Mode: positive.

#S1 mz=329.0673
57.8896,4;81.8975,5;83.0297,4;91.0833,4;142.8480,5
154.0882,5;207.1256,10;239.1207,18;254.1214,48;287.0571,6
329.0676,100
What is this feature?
Composition C13H14N4NaO3S+; not identified further. This ion alone may not settle the call. Retention 1.8 min.

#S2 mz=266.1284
57.0707,1;81.0703,1 C6H9+ (loss of C10H7N3O);109.9421,1;123.0819,1;124.8364,1
136.0631,1;181.0191,2;195.0918,26 C13H11N2+ (loss of C3H5NO);196.0982,4;199.0305,2
220.9093,5;221.9071,4;262.9926,1;266.1282,100 precursor
Which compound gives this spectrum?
Ion formula probably C16H16N3O+. A better scan would help confirm this. Retention 1.8 min.

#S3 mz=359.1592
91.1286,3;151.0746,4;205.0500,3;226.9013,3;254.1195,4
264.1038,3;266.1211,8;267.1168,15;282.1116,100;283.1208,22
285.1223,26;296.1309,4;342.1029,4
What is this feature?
Tentative formulas, best first: C19H23N2O5+ (score 0.56, explains 56%). The first would be C19H22N2O5 as [M+H]+. If C19H23N2O5+: fragment formulas: 285.1223 C16H17N2O3+, 282.1116 C17H16NO3+. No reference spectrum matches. Retention 1.9 min.

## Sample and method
Organism or sample type: Homo sapiens
Acquired on: Q Exactive
Preparation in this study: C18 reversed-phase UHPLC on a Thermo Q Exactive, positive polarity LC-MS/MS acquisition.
Method: C18 RP-UHPLC, positive mode, Q Exactive
Material: blood plasma
Project: ONR HumanStudy
MassIVE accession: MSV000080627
